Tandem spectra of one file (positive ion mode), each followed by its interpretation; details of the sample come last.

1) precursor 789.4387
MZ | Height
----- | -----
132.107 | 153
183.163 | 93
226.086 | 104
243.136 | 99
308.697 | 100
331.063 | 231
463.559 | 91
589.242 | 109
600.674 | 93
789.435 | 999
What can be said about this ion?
Ion formula probably C41H66NaO13+. RT = 5.7 min

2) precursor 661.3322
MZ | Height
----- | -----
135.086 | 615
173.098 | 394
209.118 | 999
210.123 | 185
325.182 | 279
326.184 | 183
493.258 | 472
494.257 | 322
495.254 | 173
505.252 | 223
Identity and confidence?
Ion formula probably C39H49O9+. A better scan would help confirm this. RT = 6.2 min

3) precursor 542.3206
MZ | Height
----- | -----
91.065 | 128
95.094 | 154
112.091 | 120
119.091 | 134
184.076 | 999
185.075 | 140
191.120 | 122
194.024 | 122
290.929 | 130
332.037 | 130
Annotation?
Ion formula probably C28H49NO7P+. A better scan would help confirm this. RT = 6.2 min

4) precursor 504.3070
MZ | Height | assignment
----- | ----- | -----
104.116 | 370 | 
108.098 | 152 | 
125.003 | 294 | 
184.076 | 999 | C12H10NO+
184.120 | 135 | 
226.017 | 105 | 
252.126 | 106 | 
337.292 | 128 | 
363.290 | 192 | C23H39O3+ (C2H8NO4P lost)
445.207 | 122 | 
What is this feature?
Ion formula probably C25H47NO7P+. Class: Glycerophospholipids. (p = 0.80). RT = 6.7 min

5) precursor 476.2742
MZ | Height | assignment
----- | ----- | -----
119.093 | 93 | 
120.975 | 194 | 
195.005 | 175 | 
313.277 | 463 | 
314.274 | 194 | 
347.729 | 97 | 
353.267 | 117 | C19H38NaO4+ (C2H6NO3P lost)
415.217 | 128 | 
433.233 | 999 | C19H39NaO7P+ (C2H5N lost)
434.232 | 312 | 
Best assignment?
Probably LPE 16:0, C21H44NO7P, as [M+Na]+. (p = 0.74). RT = 6.8 min

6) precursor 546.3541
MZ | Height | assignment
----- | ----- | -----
104.114 | 99 | 
146.984 | 138 | C4H4O4P+
184.077 | 999 | C12H10NO+
186.075 | 80 | C8H12NO4+
208.005 | 83 | 
339.291 | 177 | C21H39O3+
441.235 | 107 | 
459.247 | 164 | 
485.266 | 111 | 
546.355 | 88 | 
Which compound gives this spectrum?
Probably LPC 20:3, C28H52NO7P, as [M+H]+. (p = 0.74). RT = 6.9 min

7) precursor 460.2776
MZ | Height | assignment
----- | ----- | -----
119.093 | 121 | 
161.054 | 112 | 
176.994 | 322 | 
195.007 | 163 | 
252.066 | 107 | 
325.011 | 110 | 
337.272 | 176 | C19H38NaO3+ (C2H6NO3P lost)
338.274 | 103 | 
417.236 | 999 | C19H39NaO6P+ (C2H5N lost)
418.241 | 221 | 
Identity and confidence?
Tentatively the lipid LPE O-16:1 (C21H44NO6P, [M+Na]+). (p = 0.57). RT = 6.9 min

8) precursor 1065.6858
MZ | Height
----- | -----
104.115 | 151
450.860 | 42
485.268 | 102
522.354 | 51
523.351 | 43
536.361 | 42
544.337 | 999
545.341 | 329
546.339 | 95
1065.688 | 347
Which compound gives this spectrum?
Ion formula probably C52H104N2NaO14P2+. This ion alone may not settle the call. Much of the strong signal is not assigned to this ion. RT = 7.0 min

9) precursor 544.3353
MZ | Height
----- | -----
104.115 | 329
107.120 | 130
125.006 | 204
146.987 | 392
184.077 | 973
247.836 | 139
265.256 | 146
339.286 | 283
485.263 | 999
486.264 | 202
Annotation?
Ion formula probably C26H52NNaO7P+. RT = 7.0 min

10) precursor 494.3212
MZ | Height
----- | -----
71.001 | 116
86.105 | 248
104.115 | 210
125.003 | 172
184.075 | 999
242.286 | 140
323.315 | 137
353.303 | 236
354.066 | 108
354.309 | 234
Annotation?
Losses from the precursor: C2H8NO4P to 353.303. RT = 7.2 min

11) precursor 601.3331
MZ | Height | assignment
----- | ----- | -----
98.989 | 101 | 
109.054 | 71 | 
131.090 | 68 | 
155.014 | 139 | 
173.023 | 87 | 
184.075 | 81 | 
267.267 | 115 | C18H35O+
301.210 | 75 | 
341.304 | 999 | C21H41O3+
342.308 | 255 | 
What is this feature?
Tentatively the lipid LPI 18:0 (C27H53O12P, [M+H]+). A better scan would help confirm this. (p = 0.54). RT = 7.3 min

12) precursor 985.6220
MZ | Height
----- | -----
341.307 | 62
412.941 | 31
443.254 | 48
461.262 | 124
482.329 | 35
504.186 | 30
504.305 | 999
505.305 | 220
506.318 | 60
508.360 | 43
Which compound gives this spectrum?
Ion formula probably C46H96N2NaO14P2+. (p = 0.78). RT = 7.4 min

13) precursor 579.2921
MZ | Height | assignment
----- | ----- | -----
104.113 | 65 | 
171.901 | 48 | 
236.937 | 67 | 
301.024 | 50 | 
301.141 | 999 | C16H22NaO4+
301.177 | 104 | C17H26NaO3+
302.142 | 223 | 
303.149 | 55 | 
319.140 | 49 | C14H23O8+
397.297 | 65 | 
What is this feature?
Ion formula probably C32H44NaO8+. (p = 0.81). RT = 7.5 min

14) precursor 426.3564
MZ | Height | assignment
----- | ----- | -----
84.093 | 84 | 
85.038 | 172 | 
95.090 | 90 | 
144.106 | 138 | 
144.943 | 103 | 
306.202 | 75 | 
313.258 | 88 | 
324.326 | 999 | C21H42NO+ (C4H6O3 lost)
325.327 | 341 | 
426.355 | 163 | C25H48NO4+ (precursor)
Which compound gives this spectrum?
Ion formula probably C25H48NO4+. A better scan would help confirm this. (p = 0.79). RT = 7.5 min

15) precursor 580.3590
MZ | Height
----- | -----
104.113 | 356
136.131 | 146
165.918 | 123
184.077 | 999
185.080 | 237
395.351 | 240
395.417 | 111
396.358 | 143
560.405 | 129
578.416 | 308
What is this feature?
Ion formula probably C28H55NO9P+. RT = 8.3 min

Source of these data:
Organism or sample type: Mus musculus
Acquired on: maXis
Study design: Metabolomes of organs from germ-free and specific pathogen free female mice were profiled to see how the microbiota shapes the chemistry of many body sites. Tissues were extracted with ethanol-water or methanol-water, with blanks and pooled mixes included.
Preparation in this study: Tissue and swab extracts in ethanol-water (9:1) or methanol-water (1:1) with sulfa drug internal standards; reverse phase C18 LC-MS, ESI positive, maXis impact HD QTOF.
Genotype: germ free
Method: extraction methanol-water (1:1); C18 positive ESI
Health: healthy
Sex: female
Extract: methanol-water (1:1)
Title: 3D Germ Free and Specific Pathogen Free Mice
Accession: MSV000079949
